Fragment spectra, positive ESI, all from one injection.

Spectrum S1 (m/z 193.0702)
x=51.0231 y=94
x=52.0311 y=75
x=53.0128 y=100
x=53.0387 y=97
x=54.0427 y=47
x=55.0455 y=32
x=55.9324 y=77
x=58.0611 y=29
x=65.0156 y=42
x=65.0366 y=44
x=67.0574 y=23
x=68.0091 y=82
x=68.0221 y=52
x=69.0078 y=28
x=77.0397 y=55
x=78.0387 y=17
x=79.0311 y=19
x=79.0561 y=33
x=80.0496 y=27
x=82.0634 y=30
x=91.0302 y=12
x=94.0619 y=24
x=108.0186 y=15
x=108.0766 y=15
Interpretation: Small ions: 80.0496 C5H6N+, 69.0078 C2HN2O+, 53.0387 C4H5+, 53.0128 C2HN2+, 51.0231 C4H3+. No confident formula. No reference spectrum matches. Elutes at 0.8 min.

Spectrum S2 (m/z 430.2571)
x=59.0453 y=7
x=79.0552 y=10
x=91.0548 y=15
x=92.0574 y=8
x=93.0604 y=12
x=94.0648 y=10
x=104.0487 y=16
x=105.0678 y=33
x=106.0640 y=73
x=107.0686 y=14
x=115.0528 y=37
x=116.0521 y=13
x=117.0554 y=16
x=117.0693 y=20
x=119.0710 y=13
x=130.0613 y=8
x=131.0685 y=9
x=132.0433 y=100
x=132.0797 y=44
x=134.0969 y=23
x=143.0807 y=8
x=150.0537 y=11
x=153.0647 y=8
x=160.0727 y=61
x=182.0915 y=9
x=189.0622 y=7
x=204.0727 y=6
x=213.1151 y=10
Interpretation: Formula candidates: C25H36NO5+ 0.59. Assuming C25H36NO5+: fragments: 150.0537 C8H8NO2+, 134.0969 C9H12N+, 132.0797 C9H10N+, 132.0433 C8H6NO+, 131.0685 C6H11O3+, 119.0710 C5H11O3+, 117.0693 C9H9+, 117.0554 C5H9O3+, 115.0528 C9H7+, 106.0640 C7H8N+, 104.0487 C7H6N+, 94.0648 C6H8N+, 91.0548 C7H7+, 79.0552 C6H7+. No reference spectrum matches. Elutes at 2.5 min.

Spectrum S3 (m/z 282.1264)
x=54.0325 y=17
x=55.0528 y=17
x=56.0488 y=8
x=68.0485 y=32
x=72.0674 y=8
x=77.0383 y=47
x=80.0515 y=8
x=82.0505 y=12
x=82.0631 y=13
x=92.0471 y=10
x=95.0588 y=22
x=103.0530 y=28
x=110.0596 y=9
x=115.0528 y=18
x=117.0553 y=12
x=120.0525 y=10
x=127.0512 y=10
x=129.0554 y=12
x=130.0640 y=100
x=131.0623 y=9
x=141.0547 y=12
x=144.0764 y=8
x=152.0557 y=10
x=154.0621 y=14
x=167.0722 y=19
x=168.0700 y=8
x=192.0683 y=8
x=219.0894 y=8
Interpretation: Small ions: 56.0488 C3H6N+, 55.0528 C4H7+, 54.0325 C3H4N+. No confident formula. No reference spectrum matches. Elutes at 0.9 min.

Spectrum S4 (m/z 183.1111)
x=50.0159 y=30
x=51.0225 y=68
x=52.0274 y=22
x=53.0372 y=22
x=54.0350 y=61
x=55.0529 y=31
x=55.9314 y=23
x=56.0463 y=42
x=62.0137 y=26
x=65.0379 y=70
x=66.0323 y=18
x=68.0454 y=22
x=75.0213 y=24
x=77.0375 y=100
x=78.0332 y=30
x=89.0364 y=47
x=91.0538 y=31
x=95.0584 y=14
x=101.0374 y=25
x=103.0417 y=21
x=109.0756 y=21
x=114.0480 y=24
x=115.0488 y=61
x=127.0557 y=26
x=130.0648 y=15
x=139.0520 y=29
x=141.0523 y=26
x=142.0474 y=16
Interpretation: Mass differences fit C5H8 to 115.0488. Small ions: 115.0488 C4H7N2O2+, 55.0529 C4H7+. Formula candidates: C9H15N2O2+ 0.17. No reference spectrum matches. Elutes at 1.0 min.

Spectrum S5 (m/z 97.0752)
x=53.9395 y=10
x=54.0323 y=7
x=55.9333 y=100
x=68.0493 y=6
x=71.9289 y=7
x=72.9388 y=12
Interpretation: Ion formula probably C5H9N2+. This ion alone may not settle the call. Much of the strong signal is not assigned to this ion. Elutes at 0.8 min.

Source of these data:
Organism: Antarctic bacteria
Instrument: Agilent QTOF
Study design: Antarctic bacterial strains were grown in several culture media and exposed to elicitors (sodium nitroprusside, lipopolysaccharide, coculture) to activate silent secondary metabolite production. Ethyl acetate extracts were profiled by LC-QTOF-MS/MS and molecular networking, with uninoculated media as controls.
Medium: ISP2
Data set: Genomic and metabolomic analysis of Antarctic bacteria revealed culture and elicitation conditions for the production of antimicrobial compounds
